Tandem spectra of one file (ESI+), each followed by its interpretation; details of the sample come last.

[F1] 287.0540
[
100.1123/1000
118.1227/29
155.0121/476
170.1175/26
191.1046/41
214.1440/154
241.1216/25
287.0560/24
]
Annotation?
Tentative composition C10H12ClN4O4+. Much of the strong signal is not assigned to this ion. Elutes at 10.9 min.

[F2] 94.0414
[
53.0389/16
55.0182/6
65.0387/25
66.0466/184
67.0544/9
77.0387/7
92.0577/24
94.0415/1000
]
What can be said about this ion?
Mass differences fit CO to 66.0466. Fragments with one fitting formula: 65.0387 C5H5+, 53.0389 C4H5+. Elutes at 10.9 min.

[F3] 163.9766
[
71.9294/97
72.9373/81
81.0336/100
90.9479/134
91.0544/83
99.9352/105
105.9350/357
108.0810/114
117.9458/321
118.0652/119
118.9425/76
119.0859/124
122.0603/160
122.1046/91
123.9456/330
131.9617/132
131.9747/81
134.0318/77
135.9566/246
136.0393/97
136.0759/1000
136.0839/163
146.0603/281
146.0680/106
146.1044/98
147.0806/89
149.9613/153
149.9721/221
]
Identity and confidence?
Likely inorganic or metal-containing ion. (p = 0.80). Elutes at 10.9 min.

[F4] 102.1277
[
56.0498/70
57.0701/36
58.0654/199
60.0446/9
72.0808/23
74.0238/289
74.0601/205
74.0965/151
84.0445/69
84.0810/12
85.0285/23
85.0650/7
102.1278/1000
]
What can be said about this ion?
C6H16N+; most likely C6H15N as [M+H]+. No structure assigned. Elutes at 10.9 min.

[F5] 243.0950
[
180.0632/1000 (C7H9F3NO+)
197.0898/294 (C7H12F3N2O+)
243.0953/108 (C8H14F3N2O3+ precursor)
]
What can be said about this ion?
Tentatively N(6)-trifluoroacetyl-lysine, NC(CCCCNC(=O)C(F)(F)F)C(=O)O (C8H13F3N2O3, [M+H]+). Class: Carboxylic acids and derivatives. (p = 0.64). Elutes at 10.9 min.
Ranked candidates for C8H13F3N2O3 [M+H]+: N(6)-trifluoroacetyl-lysine, NC(CCCCNC(=O)C(F)(F)F)C(=O)O, p=64%; none of these, p=36%

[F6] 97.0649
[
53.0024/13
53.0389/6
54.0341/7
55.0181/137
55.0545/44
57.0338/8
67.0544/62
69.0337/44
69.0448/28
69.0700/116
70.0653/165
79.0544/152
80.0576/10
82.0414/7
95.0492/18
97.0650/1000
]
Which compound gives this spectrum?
Mass differences fit H2O to 79.0544, CO to 69.0700, CH2O to 67.0544, C3H6 to 55.0181. Fragments with one fitting formula: 95.0492 C6H7O+, 79.0544 C6H7+, 69.0700 C5H9+, 69.0448 C3H5N2+, 69.0337 C4H5O+, 67.0544 C5H7+, 55.0545 C4H7+, 55.0181 C3H3O+. Elutes at 10.9 min.

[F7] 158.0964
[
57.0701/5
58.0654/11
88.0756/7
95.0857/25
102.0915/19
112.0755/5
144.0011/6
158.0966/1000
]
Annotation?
No annotation. Elutes at 11.0 min.

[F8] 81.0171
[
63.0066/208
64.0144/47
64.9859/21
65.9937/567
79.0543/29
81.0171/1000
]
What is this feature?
Mass differences fit H2O to 63.0066. Elutes at 11.0 min.

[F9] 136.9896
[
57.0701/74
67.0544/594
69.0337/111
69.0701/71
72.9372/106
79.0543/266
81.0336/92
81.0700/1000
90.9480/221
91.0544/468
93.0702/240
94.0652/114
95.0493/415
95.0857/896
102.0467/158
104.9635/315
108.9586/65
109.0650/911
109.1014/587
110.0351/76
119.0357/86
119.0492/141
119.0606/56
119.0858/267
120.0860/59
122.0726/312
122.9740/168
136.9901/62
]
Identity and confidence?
Mass differences fit CH4O to 104.9635, C2H6O to 90.9480. Elutes at 11.0 min.

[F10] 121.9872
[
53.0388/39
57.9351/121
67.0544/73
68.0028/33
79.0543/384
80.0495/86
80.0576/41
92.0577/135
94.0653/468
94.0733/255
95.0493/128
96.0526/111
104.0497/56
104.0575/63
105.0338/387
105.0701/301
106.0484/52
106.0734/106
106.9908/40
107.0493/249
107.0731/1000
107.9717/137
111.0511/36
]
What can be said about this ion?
No confident match or formula. Elutes at 11.0 min.

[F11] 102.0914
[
56.0498/74 (C3H6N+)
57.0702/43 (C4H9+)
58.0654/215 (C3H8N+)
60.0446/9
72.0809/32 (C4H10N+)
74.0238/318
74.0601/212 (C3H8NO+)
74.0965/167 (C4H12N+)
84.0445/77
84.0809/12
85.0285/26
85.0649/8
102.0915/1000 (C5H12NO+ precursor)
]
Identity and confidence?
The ion is C5H12NO+. (p = 1.00). Elutes at 11.0 min.

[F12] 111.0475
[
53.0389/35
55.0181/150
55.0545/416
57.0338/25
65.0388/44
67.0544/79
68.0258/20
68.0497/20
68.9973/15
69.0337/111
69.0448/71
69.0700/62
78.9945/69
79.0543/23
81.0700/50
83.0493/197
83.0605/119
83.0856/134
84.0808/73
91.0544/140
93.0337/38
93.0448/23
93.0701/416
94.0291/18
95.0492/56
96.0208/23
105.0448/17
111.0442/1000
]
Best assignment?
No annotation. Elutes at 11.0 min.

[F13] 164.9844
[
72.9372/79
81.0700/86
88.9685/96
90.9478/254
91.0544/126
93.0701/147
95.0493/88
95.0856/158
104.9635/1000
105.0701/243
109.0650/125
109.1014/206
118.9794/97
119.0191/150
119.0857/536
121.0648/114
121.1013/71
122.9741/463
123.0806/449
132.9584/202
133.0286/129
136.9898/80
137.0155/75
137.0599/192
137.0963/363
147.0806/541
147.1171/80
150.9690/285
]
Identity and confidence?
Probably not a sample metabolite as such: iron adduct ion, FeC3H9O4+. A better scan would help confirm this. (p = 0.95). Elutes at 11.0 min.

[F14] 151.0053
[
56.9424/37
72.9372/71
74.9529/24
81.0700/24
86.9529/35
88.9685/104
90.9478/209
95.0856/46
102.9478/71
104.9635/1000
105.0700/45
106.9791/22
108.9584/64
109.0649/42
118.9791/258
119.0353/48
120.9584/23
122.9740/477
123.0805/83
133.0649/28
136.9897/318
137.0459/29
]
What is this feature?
Likely inorganic or metal-containing ion. (p = 0.80). Elutes at 11.0 min.

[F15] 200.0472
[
74.0965/29
88.0758/54
102.0914/37
105.0701/201 (C8H9+)
138.0914/31
141.0102/27
154.0420/1000 (C8H9ClN+)
154.0864/32
165.0103/42 (C9H6ClO+)
182.0818/37
182.1181/22
183.0212/40
186.0239/43
200.0473/41 (C9H11ClNO2+ precursor)
]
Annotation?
C9H11ClNO2+; most likely C9H10ClNO2 as [M+H]+. No structure assigned. This spectrum alone may not be enough to confirm it. (p = 0.70). Elutes at 11.0 min.
Ranked candidates for C9H10ClNO2 [M+H]+: Fenclonine, NC(Cc1ccc(Cl)cc1)C(=O)O, p=39%; 2-Chloro-phenylalanine, NC(Cc1ccccc1Cl)C(=O)O, p=10%; 3-chloro-phenylalanine, NC(Cc1cccc(Cl)c1)C(=O)O, p=6%; none of these, p=45%

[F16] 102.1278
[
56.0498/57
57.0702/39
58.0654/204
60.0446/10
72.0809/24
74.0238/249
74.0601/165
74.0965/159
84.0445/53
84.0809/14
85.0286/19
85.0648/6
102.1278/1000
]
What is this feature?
C6H16N+; most likely C6H15N as [M+H]+. No structure assigned. Elutes at 11.1 min.

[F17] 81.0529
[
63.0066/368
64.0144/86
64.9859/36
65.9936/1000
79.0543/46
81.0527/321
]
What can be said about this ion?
Tentative composition C5H6N+. What was isolated is the M+1 isotope of that ion. Elutes at 11.1 min.

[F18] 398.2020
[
71.0493/65 (C4H7O+)
75.0442/93 (C3H7O2+)
81.0336/458 (C5H5O+)
85.0648/38
87.0442/29
89.0598/24
95.0494/119 (C6H7O+)
97.0285/205 (C5H5O2+)
97.0652/23
99.0442/359 (C5H7O2+)
101.0600/68 (C5H9O2+)
103.0390/21
109.0286/125 (C6H5O2+)
111.0442/224 (C6H7O2+)
113.0598/199 (C6H9O2+)
115.0391/39
125.0599/71 (C7H9O2+)
127.0755/253 (C7H11O2+)
141.0547/265 (C7H9O3+)
155.0704/1000 (C8H11O3+)
159.0656/35
173.0810/641 (C8H13O4+)
187.0965/38
317.1026/21
335.1117/29
363.1435/26
398.1968/33
]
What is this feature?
C16H32NO10+; most likely C16H28O10 as [M+NH4]+. No structure assigned. (p = 0.81). Elutes at 11.1 min.

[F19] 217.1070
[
55.0546/29
83.0492/65 (C5H7O+)
83.0856/60 (C6H11+)
85.0650/46 (C5H9O+)
87.0443/38
89.0235/41 (C3H5O3+)
89.0598/35
101.0600/48 (C5H9O2+)
111.0442/218 (C6H7O2+)
111.0806/30
127.0755/52 (C7H11O2+)
129.0547/80 (C6H9O3+)
137.0600/31
143.0859/30
155.0704/1000 (C8H11O3+)
157.0179/97
157.1014/37
171.0804/40
171.1170/61
173.0810/233 (C8H13O4+)
175.0757/48
175.1121/29
189.0914/56
189.1275/47
199.0764/31
199.0966/48 (C10H15O4+)
199.1124/39
217.1064/865 (C10H17O5+ precursor)
]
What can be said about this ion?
C10H17O5+; most likely C10H16O5 as [M+H]+. No structure assigned. (p = 0.80). Elutes at 11.2 min.
Ranked candidates: Lactone G (AA-DEG), O=C1CCCCC(=O)OCCOCCO1 as [M+H]+, p=21%; bis(2-hydroxyethyl) hexanedioate, O=C(CCCCC(=O)OCCO)OCCO as [M+H-H2O]+, p=6%; none of these, p=73%

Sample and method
Mass spectrometer: Q Exactive HF
Preparation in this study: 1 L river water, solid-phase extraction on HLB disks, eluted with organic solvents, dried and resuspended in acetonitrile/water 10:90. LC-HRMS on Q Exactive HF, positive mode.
Method: LC-HRMS Q Exactive HF, positive mode
Setting: river, Luxembourg monitoring
Extract: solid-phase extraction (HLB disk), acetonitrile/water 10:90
Material: river surface water
Study: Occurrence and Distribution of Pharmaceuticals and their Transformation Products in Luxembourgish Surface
